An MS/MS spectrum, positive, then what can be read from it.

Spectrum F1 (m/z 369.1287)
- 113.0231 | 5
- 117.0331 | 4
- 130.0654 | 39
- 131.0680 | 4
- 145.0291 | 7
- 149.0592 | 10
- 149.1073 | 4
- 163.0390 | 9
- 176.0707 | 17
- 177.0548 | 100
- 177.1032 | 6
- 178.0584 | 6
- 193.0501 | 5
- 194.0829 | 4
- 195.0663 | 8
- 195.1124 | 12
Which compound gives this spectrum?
Likely formula C16H17NO8 ([M+NH4]+, ion C16H21N2O8+). A better scan would help confirm this. (p = 0.72). RT 2.6 min.
Chance of each structure for C16H17NO8 [M+NH4]+: 0.09 Indolylacetylglucuronide, O=C(Cc1c[nH]c2ccccc12)OC1OC(C(=O)O)C(O)C(O)C1O; 0.03 O=C(O)Cc1cn(C2OC(C(=O)O)C(O)C(O)C2O)c2ccccc12 (in silico); 0.88 not listed
Peaks: 113.0231 C5H5O3+; 117.0331 C8H5O+; 130.0654 C9H8N+; 145.0291 C9H5O2+; 149.0592 C9H9O2+; 149.1073 C9H13N2+; 163.0390 C9H7O3+; 176.0707 C10H10NO2+ (loss of C6H11NO6); 177.0548 C10H9O3+ (loss of C6H12N2O5); 177.1032 C10H13N2O+ (loss of C6H8O7); 193.0501 C10H9O4+ (loss of C6H12N2O4); 195.0663 C10H11O4+ (loss of C6H10N2O4); 195.1124 C10H15N2O2+ (loss of C6H6O6)

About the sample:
Source: Homo sapiens
Acquired on: maXis
Material: urine
Treatment: storage in fridge for 24 hours
Study: Urine Storage Study 5.16.22
